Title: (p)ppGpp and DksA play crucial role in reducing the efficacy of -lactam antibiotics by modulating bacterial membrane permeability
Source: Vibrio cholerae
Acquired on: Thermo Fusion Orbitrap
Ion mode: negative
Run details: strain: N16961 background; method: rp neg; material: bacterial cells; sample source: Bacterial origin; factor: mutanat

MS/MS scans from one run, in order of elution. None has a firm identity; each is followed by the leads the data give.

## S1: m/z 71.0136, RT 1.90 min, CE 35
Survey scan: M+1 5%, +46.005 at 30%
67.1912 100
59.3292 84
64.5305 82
Best ion formula, uncertain: C3H3O2-. May be an in-source fragment. Some main peaks are unassigned, so the spectrum may be mixed.

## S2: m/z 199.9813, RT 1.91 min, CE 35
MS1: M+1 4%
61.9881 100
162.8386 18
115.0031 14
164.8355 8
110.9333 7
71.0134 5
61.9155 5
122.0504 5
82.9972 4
Formula: undetermined. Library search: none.

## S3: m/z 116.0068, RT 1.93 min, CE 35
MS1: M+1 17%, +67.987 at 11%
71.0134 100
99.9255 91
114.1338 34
Best ion formula, uncertain: C4H3O4-. The selected precursor is its M+1 isotope peak.

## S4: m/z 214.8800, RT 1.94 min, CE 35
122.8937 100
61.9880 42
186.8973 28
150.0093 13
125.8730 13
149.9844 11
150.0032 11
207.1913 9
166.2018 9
Reads as inorganic or metal-containing ion. This scan alone may not settle the call. Estimated probability 0.78.

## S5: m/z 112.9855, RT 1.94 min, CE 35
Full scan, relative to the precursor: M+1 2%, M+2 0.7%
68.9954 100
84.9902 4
[M-H]- of C2HF3O2, probably Trifluoroacetic acid, O=C(O)C(F)(F)F. Class: Carboxylic acids and derivatives. Estimated probability 0.81.
Possible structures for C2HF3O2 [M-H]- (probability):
Trifluoroacetic acid, O=C(O)C(F)(F)F 81%
something else 19%
Peaks:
m/z 84.9902 CF3O- (CO lost)
m/z 68.9954 CF3- (CO2 lost)

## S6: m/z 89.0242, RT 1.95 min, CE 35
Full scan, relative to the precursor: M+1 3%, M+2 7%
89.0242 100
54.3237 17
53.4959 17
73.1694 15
Composition C3H5O3-; not identified further. This scan alone may not settle the call.

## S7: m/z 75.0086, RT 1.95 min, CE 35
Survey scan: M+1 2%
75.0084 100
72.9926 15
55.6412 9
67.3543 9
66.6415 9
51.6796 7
Composition C2H3O3-; not identified further. This scan alone may not settle the call.

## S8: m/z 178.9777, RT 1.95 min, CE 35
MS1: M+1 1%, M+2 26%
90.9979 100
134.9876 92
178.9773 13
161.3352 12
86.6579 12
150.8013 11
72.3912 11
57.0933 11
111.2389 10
Reads as inorganic or metal-containing ion. This scan alone may not settle the call. Estimated probability 0.78.

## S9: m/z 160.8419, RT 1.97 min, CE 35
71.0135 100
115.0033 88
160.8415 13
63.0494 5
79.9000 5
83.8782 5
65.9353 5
Formula: undetermined. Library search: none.

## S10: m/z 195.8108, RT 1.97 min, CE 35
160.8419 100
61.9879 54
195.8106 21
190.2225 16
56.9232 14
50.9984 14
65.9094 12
Reads as inorganic or metal-containing ion. This scan alone may not settle the call. Estimated probability 0.78.

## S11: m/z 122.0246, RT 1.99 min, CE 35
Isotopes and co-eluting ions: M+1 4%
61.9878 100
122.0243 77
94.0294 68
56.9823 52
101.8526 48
Reads as inorganic or metal-containing ion. Estimated probability 0.65.

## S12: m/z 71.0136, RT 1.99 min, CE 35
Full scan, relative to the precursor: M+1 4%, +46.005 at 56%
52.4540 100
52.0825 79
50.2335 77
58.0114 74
Best ion formula, uncertain: C3H3O2-. May be an in-source fragment. Some main peaks are unassigned, so the spectrum may be mixed.

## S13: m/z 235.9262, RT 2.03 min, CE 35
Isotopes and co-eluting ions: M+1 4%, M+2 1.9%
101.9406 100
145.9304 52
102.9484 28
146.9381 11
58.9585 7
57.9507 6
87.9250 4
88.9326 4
Reads as inorganic or metal-containing ion. Estimated probability 0.80.

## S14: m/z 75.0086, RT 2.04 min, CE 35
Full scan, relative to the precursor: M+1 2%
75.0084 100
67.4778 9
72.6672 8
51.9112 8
Composition C2H3O3-; not identified further. This scan alone may not settle the call.

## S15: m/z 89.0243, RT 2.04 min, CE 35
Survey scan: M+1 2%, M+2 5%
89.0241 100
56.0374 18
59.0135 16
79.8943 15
Composition C3H5O3-; not identified further. This scan alone may not settle the call.
